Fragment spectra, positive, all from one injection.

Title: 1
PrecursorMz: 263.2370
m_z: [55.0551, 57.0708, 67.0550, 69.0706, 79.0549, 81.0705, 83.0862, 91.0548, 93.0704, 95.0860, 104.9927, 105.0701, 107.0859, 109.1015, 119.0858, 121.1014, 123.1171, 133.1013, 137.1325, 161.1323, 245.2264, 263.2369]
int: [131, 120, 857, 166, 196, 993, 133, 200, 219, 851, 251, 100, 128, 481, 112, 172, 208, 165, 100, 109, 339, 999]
label: ["C4H7+", "C4H9+", "C5H7+", "C5H9+", "C6H7+", "C6H9+", "C6H11+", "C7H7+", "C7H9+", "C7H11+", null, "C8H9+", "C8H11+", "C8H13+", "C9H11+", "C9H13+", "C9H15+", "C10H13+", "C10H17+", "C12H17+", "C18H29+ loss of H2O", "C18H31O+ precursor"]
Composition C18H31O+; not identified further. Collision energy 27.5.

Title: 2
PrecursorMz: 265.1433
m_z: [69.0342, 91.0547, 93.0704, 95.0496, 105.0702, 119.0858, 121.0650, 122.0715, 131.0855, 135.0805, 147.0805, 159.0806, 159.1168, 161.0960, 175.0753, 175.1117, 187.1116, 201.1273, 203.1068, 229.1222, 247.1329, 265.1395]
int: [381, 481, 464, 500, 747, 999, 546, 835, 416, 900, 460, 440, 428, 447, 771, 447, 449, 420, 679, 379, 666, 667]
Mass differences fit H2O to 247.1329, 2 H2O to 229.1222, CH2O2 + H2O to 201.1273, C6H10O4 to 119.0858. Low-mass fragments fit 159.1168 C12H15+, 135.0805 C9H11O+, 131.0855 C10H11+, 122.0715 C6H8N3+, 121.0650 C8H9O+, 119.0858 C9H11+, 105.0702 C8H9+, 95.0496 C6H7O+, 93.0704 C7H9+, 91.0547 C7H7+. Commonly read as 91.0547 (benzyl or tropylium), though other structures fit. Collision energy 27.5.

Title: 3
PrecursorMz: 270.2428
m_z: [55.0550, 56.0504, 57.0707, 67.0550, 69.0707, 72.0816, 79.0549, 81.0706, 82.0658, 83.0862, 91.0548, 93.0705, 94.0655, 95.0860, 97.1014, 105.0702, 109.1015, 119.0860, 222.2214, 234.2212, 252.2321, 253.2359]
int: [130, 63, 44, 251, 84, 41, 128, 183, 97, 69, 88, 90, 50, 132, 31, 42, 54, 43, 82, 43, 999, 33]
label: ["C4H7+", "C3H6N+", "C4H9+", "C5H7+", "C5H9+", "C4H10N+", "C6H7+", "C6H9+", "C5H8N+", "C6H11+", "C7H7+", "C7H9+", "C6H8N+", "C7H11+", null, "C8H9+", "C8H13+", "C9H11+", "C15H28N+ loss of CH4O2", "C16H28N+ loss of 2 H2O", "C16H30NO+ loss of H2O", null]
Likely formula C16H31NO2 ([M+H]+, ion C16H32NO2+). Collision energy 27.5.

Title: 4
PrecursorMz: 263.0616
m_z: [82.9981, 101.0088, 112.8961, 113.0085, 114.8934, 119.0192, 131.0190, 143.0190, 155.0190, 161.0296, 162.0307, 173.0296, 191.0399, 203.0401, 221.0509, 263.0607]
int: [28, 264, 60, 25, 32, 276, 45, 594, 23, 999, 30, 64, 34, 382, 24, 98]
Mass differences fit C2H4O2 to 203.0401, C6H10O5 to 101.0088. Collision energy 27.5.

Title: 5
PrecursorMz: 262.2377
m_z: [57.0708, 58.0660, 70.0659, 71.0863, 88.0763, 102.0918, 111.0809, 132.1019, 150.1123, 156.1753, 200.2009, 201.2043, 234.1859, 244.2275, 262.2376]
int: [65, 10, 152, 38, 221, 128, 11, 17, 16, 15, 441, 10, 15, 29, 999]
label: ["C4H9+ (piece *CCCC)", null, "C4H8N+", "C5H11+ (piece *CCCCC)", "C4H10NO+", "C5H12NO+", null, null, null, null, "C12H26NO+ (piece *CCN(CCO)CCCCCCCC)", null, null, "C14H30NO2+ loss of H2O", "C14H32NO3+ precursor"]
[M+H]+ of C14H31NO3, probably 2-[2-(2-hydroxyethoxy)ethyl-octylamino]ethanol, CCCCCCCCN(CCO)CCOCCO. Collision energy 27.5.
Structure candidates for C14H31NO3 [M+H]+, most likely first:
2-[2-(2-hydroxyethoxy)ethyl-octylamino]ethanol, CCCCCCCCN(CCO)CCOCCO 0.70
not listed 0.30

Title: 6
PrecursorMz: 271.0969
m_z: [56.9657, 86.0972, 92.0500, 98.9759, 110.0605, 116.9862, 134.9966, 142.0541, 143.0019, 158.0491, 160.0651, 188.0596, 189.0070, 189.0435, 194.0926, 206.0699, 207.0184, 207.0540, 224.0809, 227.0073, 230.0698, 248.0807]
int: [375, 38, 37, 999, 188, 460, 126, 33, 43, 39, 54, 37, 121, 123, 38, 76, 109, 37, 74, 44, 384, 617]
Likely calcium adduct ion: CaC10H19N2O4+. Collision energy 27.5.

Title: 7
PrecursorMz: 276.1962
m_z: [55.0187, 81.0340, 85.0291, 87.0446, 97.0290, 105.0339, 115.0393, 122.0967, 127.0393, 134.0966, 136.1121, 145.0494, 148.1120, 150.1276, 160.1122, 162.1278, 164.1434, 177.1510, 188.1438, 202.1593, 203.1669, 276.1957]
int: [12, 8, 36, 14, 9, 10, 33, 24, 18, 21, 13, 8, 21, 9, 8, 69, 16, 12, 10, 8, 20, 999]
Low-mass fragments fit 164.1434 C11H18N+, 162.1278 C11H16N+, 160.1122 C11H14N+, 150.1276 C10H16N+, 148.1120 C10H14N+, 136.1121 C9H14N+, 134.0966 C9H12N+, 122.0967 C8H12N+, 97.0290 C5H5O2+, 87.0446 C4H7O2+, 81.0340 C5H5O+. Collision energy 27.5.

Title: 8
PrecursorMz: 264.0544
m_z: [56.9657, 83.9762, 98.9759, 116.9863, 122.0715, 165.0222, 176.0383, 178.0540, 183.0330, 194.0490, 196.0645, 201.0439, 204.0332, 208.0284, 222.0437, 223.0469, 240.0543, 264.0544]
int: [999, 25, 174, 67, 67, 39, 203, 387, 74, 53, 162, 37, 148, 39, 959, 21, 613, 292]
Likely calcium adduct ion: CaC11H14NO4+. Collision energy 27.5.

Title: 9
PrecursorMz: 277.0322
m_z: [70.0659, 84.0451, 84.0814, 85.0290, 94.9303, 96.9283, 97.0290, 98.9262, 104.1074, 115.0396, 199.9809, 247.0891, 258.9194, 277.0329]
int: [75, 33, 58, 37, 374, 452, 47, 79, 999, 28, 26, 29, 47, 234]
No annotation. Collision energy 27.5.

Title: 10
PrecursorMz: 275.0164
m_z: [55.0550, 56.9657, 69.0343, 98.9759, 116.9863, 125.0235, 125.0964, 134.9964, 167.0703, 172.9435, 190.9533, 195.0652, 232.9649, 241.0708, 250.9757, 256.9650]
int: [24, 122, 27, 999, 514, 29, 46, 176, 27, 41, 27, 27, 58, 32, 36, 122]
Likely inorganic or metal-containing ion. Collision energy 27.5.

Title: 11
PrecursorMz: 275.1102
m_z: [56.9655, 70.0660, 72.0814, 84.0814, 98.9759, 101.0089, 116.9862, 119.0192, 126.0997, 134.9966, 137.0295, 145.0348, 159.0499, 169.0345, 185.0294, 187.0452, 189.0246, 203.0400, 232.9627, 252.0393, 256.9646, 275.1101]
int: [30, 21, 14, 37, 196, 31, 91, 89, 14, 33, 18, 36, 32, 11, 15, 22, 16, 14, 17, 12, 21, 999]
Low-mass fragments fit 84.0814 C5H10N+, 72.0814 C4H10N+. Commonly read as 84.0814 (lysine or pipecolate immonium), though other structures fit. Collision energy 27.5.

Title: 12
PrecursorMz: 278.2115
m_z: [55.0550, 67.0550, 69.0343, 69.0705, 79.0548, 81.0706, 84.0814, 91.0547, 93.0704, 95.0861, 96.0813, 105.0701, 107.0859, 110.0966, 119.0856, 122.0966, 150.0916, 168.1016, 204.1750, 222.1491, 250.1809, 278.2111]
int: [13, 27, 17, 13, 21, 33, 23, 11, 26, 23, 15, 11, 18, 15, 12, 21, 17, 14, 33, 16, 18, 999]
label: ["C4H7+", "C5H7+", "C4H5O+", "C5H9+", "C6H7+", "C6H9+", "C5H10N+", "C7H7+", "C7H9+", "C7H11+", "C6H10N+", "C8H9+", "C8H11+", "C7H12N+", "C9H11+", "C8H12N+", "C9H12NO+", "C9H14NO2+", "C14H22N+ loss of C3H6O2", "C13H20NO2+ loss of C4H8", "C15H24NO2+ loss of C2H4", "C17H28NO2+ precursor"]
Likely formula C17H27NO2 ([M+H]+, ion C17H28NO2+). Collision energy 27.5.

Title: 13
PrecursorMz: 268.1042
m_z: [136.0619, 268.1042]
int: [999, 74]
label: ["C5H6N5+", "C10H14N5O4+ precursor"]
[M+H]+ of C10H13N5O4; a weak lead is Adenosine, Nc1ncnc2c1ncn2C1OC(CO)C(O)C1O or something close to it. Collision energy 27.5.
Structure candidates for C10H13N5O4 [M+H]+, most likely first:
Adenosine, Nc1ncnc2c1ncn2C1OC(CO)C(O)C1O 0.43
not listed 0.57

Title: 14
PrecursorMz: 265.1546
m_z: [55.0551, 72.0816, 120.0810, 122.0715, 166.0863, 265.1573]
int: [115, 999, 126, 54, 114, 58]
label: ["C4H7+", "C4H10N+", "C8H10N+", null, "C9H12NO2+ loss of C5H9NO", "C14H21N2O3+ precursor"]
[M+H]+ of C14H20N2O3; probably Valylphenylalanine, CC(C)C(N)C(=O)NC(Cc1ccccc1)C(=O)O or a near isomer. Likely class: Carboxylic acids and derivatives. Collision energy 27.5.
Structure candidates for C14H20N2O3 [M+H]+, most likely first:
Valylphenylalanine, CC(C)C(N)C(=O)NC(Cc1ccccc1)C(=O)O 0.77
not listed 0.23

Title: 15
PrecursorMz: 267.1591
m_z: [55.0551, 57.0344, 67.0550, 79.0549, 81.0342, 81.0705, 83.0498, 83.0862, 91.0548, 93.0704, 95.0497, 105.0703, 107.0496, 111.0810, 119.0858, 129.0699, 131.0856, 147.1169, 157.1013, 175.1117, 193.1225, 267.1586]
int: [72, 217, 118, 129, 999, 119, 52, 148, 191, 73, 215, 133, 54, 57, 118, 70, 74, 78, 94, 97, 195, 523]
label: ["C4H7+", "C3H5O+", "C5H7+", "C6H7+", "C5H5O+", "C6H9+", "C5H7O+", "C6H11+", "C7H7+", "C7H9+", "C6H7O+", "C8H9+", "C7H7O+", "C7H11O+", "C9H11+", "C10H9+", "C10H11+", "C11H15+", "C12H13+", "C12H15O+ loss of C3H8O3", "C12H17O2+ loss of C3H6O2", "C15H23O4+ precursor"]
Likely formula C15H22O4 ([M+H]+, ion C15H23O4+). Collision energy 27.5.
Structure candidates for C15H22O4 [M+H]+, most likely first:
O=C(CCCCCCCc1ccco1)OCC1CO1 (in silico) 0.14
not listed 0.86

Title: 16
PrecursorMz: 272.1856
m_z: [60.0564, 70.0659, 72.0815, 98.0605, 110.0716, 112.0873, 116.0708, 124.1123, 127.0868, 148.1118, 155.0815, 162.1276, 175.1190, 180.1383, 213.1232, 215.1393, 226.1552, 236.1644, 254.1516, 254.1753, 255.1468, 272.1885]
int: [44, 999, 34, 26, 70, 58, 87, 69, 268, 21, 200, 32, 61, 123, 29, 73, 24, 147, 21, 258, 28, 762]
Mass differences fit H2O to 254.1753, 2 H2O to 236.1644. Low-mass fragments fit 124.1123 C8H14N+, 116.0708 C5H10NO2+, 112.0873 C5H10N3+, 110.0716 C5H8N3+. Collision energy 27.5.

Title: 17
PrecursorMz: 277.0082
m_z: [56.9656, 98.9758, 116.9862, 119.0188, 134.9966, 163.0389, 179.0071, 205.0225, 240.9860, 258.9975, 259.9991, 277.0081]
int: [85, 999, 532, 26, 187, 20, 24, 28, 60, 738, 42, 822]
Likely calcium adduct ion: CaC4H13O11+. Collision energy 27.5.

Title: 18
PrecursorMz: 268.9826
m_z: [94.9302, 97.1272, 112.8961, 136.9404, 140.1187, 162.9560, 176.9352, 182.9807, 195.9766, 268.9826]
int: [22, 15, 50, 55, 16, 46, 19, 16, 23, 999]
Likely inorganic or metal-containing ion. Collision energy 27.5.

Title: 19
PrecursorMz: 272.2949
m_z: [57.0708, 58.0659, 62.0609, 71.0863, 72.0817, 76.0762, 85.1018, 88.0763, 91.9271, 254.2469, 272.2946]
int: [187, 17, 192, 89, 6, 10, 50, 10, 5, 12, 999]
label: ["C4H9+", "C3H8N+", "C2H8NO+", "C5H11+", null, "C3H10NO+", "C6H13+", "C4H10NO+", null, null, "C17H38NO+ precursor"]
Tentative composition C17H38NO+. This spectrum alone may not be enough to confirm it. Collision energy 27.5.
Structure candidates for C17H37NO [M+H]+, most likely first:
2-[dodecyl(propyl)amino]ethanol, CCCCCCCCCCCCN(CCC)CCO 0.24
not listed 0.76

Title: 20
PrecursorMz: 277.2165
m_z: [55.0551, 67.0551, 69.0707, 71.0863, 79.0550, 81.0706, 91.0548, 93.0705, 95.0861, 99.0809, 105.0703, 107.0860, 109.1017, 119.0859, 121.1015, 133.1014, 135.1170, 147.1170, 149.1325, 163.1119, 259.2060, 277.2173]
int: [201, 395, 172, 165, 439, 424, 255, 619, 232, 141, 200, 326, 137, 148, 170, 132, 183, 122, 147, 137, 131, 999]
label: ["C4H7+", "C5H7+", "C5H9+", "C5H11+", "C6H7+", "C6H9+", "C7H7+", "C7H9+", "C7H11+", "C6H11O+", "C8H9+", "C8H11+", "C8H13+", "C9H11+", "C9H13+", "C10H13+", "C10H15+", "C11H15+", "C11H17+", "C11H15O+", "C18H27O+ loss of H2O", "C18H29O2+ precursor"]
A weak lead: FA 18:3;O, C18H30O3, [M+H-H2O]+. Collision energy 27.5.

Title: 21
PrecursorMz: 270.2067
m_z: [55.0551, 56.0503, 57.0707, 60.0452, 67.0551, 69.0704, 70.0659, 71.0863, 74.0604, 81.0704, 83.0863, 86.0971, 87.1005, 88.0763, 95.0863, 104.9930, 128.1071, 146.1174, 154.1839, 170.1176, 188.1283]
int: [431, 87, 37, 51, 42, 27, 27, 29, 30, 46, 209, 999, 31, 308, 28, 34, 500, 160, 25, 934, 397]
label: ["C4H7+", "C3H6N+", null, "C2H6NO+", "C5H7+", null, null, null, null, "C6H9+", "C6H11+", "C5H12N+", null, "C4H10NO+", null, null, "C7H14NO+", "C7H16NO2+", null, "C9H16NO2+", "C9H18NO3+ loss of C6H10"]
Likely formula C15H27NO3 ([M+H]+, ion C15H28NO3+). Collision energy 27.5.

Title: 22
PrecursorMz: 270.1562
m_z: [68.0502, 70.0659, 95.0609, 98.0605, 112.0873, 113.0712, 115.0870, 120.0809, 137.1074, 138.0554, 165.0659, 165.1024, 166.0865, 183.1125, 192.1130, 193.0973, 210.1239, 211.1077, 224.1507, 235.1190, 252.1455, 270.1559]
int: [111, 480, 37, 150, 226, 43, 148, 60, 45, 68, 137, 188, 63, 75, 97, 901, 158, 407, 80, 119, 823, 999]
label: ["C4H6N+", "C4H8N+", "C5H7N2+", "C5H8NO+", "C5H10N3+", "C5H9N2O+", "C5H11N2O+", "C8H10N+", "C8H13N2+", "C7H8NO2+", "C8H9N2O2+", "C9H13N2O+", "C9H12NO2+", "C9H15N2O2+ loss of C2H5N3O", "C10H14N3O+ loss of CH6N2O2", "C10H13N2O2+ loss of CH7N3O", "C10H16N3O2+ loss of CH4N2O", "C10H15N2O3+ loss of CH5N3", "C10H18N5O+ loss of CH2O2", "C11H15N4O2+ loss of H2O + NH3", "C11H18N5O2+ loss of H2O", "C11H20N5O3+ precursor"]
Likely formula C11H19N5O3 ([M+H]+, ion C11H20N5O3+). Collision energy 27.5.
Structure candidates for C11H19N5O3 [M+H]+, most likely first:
N=C(N)NCCCC1NC(=O)C2(O)CCCN2C1=O (in silico) 0.16
N=C(N)NCCCC1(O)NC(=O)C2CCCN2C1=O (in silico) 0.03
not listed 0.81

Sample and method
Study organism: Stemona japonica
Acquired on: Q Exactive
Data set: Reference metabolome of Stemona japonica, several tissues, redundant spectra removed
